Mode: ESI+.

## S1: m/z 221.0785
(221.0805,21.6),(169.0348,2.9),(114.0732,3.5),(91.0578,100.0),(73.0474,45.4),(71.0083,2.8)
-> Composition C10H14NaO4+; not identified further. This ion alone may not settle the call. Some main peaks are unassigned, so the spectrum may be mixed. tR 1.1 min.

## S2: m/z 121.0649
(121.0649,100.0) = precursor,(116.9653,6.7),(115.9702,52.2),(105.0448,9.0),(103.0544,41.0) = C8H7+ (H2O lost),(95.0494,23.4) = C6H7O+ (C2H2 lost),(93.0704,36.7) = C7H9+ (CO lost),(91.0545,27.6) = C7H7+ (CH2O lost),(88.9547,5.8),(79.9493,17.8),(72.8767,5.8),(51.0124,5.9)
-> Composition C8H9O+; not identified further. May be an in-source fragment. tR 1.6 min.

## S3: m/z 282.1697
(267.9985,73.4),(168.1015,14.8) = C9H14NO2+,(151.1104,15.6),(151.0753,100.0) = C9H11O2+,(150.0911,19.8) = C9H12NO+,(139.0751,21.2) = C8H11O2+,(133.0649,32.6) = C9H9O+,(132.1017,20.4) = C6H14NO2+,(130.0649,13.7) = C9H8N+,(110.0600,12.5) = C6H8NO+,(109.0654,29.8) = C7H9O+,(95.0494,40.7) = C6H7O+,(91.0575,27.2),(73.0474,12.7)
-> Ion C15H24NO4+, likely [M+H]+ of C15H23NO4; structure open. tR 2.2 min.

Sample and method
Organisms in the study include: Botrytis cinerea, Bacillus subtilis
Mass spectrometer: Q Exactive HF
Method: C18 LC-MS positive mode, Q Exactive HF, DDA
Data set: Botrytis-Bacillus - Interaction
